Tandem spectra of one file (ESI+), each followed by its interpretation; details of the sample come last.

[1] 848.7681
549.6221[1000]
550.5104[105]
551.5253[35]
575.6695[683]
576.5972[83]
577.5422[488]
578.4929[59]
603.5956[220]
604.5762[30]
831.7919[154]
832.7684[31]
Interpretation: Ion formula probably C53H102NO6+. Estimated probability 0.76. tR 1655 s.

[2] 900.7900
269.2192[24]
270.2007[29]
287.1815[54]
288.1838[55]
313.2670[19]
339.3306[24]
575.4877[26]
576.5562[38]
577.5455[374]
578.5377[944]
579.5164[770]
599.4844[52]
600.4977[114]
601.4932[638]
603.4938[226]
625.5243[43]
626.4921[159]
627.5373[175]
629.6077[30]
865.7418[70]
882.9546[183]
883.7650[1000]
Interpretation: Ion formula probably C57H104NO6+. What was isolated is the M+2 isotope of that ion. tR 1657 s.

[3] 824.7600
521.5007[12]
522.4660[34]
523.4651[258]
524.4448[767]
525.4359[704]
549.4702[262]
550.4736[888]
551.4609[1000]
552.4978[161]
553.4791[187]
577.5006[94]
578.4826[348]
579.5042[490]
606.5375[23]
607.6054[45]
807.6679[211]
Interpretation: Ion formula probably C51H100NO6+. What was isolated is the M+2 isotope of that ion. tR 1658 s.

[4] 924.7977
203.2153[12]
269.2026[32]
285.2997[13]
287.2217[68] [C16H31O4+]
313.2536[22]
337.2499[17]
339.2717[30]
341.3878[26]
549.5267[11]
551.5270[27]
577.5353[300] [C41H69O+]
601.5465[39]
603.5538[1000] [C36H75O6+]
605.5847[113] [C40H77O3+]
623.5143[183]
625.5444[214] [C41H71NO3+•]
627.5762[135]
651.5698[99] [C44H75O3+]
889.8881[64]
907.8016[812] [C59H105NO5+•]
Interpretation: Ion formula probably C59H106NO6+. Estimated probability 0.85. tR 1660 s.

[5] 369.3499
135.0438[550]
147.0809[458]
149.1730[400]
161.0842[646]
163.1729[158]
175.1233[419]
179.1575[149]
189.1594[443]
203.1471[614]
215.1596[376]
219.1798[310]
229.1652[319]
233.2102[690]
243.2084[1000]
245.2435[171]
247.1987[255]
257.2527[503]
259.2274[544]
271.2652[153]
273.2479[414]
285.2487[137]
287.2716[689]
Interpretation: The ion is C27H45+. This scan alone may not settle the call. Much of the strong signal is not assigned to this ion. tR 1661 s.

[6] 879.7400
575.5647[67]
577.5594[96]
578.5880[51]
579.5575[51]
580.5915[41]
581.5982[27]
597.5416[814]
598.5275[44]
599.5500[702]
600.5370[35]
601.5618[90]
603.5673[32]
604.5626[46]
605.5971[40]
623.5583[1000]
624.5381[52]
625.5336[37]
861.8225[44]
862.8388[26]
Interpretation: Ion C55H100NaO6+, likely [M+Na]+ of C55H100O6; structure open. Class: Glycerolipids. This scan alone may not settle the call. Estimated probability 0.92. tR 1662 s.

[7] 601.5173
93.0696[140] [C7H9+]
95.0853[546] [C7H11+]
97.1010[165] [C7H13+]
107.0854[127] [C8H11+]
109.1011[370] [C8H13+]
111.1168[83] [C8H15+]
121.1012[297] [C9H13+]
123.1168[210] [C9H15+]
133.1013[91] [C10H13+]
135.1169[268] [C10H15+]
137.1325[101] [C10H17+]
147.1168[70] [C11H15+]
149.1326[171] [C11H17+]
161.1326[71] [C12H17+]
163.1482[103] [C12H19+]
175.1482[71] [C13H19+]
245.2263[71] [C18H29+]
247.2418[86] [C18H31+]
263.2370[220] [C18H31O+]
265.2528[153] [C18H33O+]
545.4931[102] [C36H65O3+ (C3H4O lost)]
601.5189[1000] [precursor]
Interpretation: Ion formula probably C39H69O4+. Estimated probability 0.85. tR 1662 s.

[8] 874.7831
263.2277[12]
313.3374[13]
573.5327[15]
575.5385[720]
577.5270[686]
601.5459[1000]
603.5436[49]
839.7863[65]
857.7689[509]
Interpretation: Ion formula probably C55H104NO6+. tR 1664 s.

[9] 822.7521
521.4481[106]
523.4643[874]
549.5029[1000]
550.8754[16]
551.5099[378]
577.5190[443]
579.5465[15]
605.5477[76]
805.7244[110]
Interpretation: Ion formula probably C51H100NO6+. This scan alone may not settle the call. tR 1666 s.

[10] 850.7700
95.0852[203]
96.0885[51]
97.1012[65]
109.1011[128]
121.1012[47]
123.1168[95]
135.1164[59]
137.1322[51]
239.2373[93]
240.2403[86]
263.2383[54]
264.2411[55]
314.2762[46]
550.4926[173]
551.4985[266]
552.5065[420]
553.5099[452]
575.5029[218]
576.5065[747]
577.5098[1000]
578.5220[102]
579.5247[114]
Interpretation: By mass alone: 137.1322 C10H17+, 135.1164 C10H15+, 123.1168 C9H15+, 109.1011 C8H13+, 97.1012 C7H13+, 95.0852 C7H11+. Formula: undetermined. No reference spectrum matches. tR 1666 s.

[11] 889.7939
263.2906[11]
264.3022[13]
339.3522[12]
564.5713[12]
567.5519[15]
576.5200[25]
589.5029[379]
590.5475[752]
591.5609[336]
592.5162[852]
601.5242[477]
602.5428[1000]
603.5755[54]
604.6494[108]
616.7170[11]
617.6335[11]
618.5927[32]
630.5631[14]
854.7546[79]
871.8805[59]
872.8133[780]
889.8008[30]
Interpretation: Ion formula probably C55H105N2O6+. Another ion of the same compound would help confirm this. tR 1668 s.

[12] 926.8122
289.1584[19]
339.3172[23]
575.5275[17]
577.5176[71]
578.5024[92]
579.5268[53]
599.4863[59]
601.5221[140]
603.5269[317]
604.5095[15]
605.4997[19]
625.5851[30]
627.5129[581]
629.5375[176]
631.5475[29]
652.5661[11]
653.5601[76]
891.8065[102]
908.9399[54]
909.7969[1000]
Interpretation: The ion is C59H108NO6+. This scan alone may not settle the call. tR 1668 s.

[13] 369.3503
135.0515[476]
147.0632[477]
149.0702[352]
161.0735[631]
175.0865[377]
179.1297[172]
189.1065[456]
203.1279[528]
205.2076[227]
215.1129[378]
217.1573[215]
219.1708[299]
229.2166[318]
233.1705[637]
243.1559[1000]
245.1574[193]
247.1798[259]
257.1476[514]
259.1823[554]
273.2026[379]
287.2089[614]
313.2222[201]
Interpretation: The ion is C27H45+. This scan alone may not settle the call. Much of the strong signal is not assigned to this ion. tR 1670 s.

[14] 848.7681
263.2110[16]
313.2444[30]
547.5334[29]
549.5234[441] [C36H69O3+]
551.5246[1000]
575.5345[948]
577.5269[328]
579.6140[31]
603.5353[65] [C39H71O4+]
605.5996[14]
813.8300[16]
831.7792[95]
Interpretation: The ion is C53H102NO6+. Class: Glycerolipids. This scan alone may not settle the call. Estimated probability 0.95. tR 1674 s.

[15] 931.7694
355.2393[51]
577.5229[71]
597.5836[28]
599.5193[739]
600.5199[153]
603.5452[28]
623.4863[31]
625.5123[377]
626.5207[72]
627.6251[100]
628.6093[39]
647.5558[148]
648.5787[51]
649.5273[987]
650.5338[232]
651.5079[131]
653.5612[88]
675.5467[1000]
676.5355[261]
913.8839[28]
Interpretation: The ion is C59H104NaO6+. Another ion of the same compound would help confirm this. tR 1676 s.

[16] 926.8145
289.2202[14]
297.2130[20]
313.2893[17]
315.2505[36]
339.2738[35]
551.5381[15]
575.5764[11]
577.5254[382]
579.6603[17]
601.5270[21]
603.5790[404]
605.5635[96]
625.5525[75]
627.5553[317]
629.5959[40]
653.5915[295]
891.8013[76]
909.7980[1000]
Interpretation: Ion formula probably C59H108NO6+. This scan alone may not settle the call. tR 1678 s.

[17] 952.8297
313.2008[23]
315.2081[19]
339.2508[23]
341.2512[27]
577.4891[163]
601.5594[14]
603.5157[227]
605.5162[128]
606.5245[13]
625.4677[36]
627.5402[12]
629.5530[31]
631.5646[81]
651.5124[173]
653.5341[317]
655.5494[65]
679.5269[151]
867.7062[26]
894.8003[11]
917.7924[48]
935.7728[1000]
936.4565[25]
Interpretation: The ion is C61H110NO6+. Much of the strong signal is not assigned to this ion. tR 1678 s.

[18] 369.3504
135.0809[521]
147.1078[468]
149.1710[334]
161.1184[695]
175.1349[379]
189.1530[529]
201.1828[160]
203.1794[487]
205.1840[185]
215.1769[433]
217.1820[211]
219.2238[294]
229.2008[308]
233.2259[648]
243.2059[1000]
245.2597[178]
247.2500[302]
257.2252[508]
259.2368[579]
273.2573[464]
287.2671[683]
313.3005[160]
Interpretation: Ion formula probably C27H45+. This scan alone may not settle the call. Much of the strong signal is not assigned to this ion. tR 1680 s.

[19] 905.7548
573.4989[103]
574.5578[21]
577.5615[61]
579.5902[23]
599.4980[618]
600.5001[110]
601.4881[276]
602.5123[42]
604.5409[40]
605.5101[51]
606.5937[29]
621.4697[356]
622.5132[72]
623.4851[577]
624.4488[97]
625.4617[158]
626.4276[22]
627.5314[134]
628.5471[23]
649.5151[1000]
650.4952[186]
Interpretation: Ion formula probably C59H101O6+. This scan alone may not settle the call. tR 1680 s.

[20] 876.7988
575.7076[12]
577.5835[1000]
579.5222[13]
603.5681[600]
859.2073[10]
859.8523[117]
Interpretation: The ion is C55H106NO6+. This scan alone may not settle the call. tR 1682 s.

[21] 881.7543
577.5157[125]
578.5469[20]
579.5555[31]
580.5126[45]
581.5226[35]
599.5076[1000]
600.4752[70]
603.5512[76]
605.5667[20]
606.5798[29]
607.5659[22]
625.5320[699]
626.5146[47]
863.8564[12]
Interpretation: The ion is C55H102NaO6+. This scan alone may not settle the call. tR 1685 s.

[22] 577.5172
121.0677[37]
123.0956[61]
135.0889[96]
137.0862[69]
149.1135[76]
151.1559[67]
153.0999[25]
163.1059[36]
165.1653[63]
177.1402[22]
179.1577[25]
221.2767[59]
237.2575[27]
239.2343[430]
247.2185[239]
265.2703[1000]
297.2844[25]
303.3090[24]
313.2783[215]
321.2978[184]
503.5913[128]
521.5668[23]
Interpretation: The ion is C37H69O4+. This scan alone may not settle the call. Much of the strong signal is not assigned to this ion. tR 1686 s.

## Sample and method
Organism: Homo sapiens
Acquired on: LTQ Velos ETD
Study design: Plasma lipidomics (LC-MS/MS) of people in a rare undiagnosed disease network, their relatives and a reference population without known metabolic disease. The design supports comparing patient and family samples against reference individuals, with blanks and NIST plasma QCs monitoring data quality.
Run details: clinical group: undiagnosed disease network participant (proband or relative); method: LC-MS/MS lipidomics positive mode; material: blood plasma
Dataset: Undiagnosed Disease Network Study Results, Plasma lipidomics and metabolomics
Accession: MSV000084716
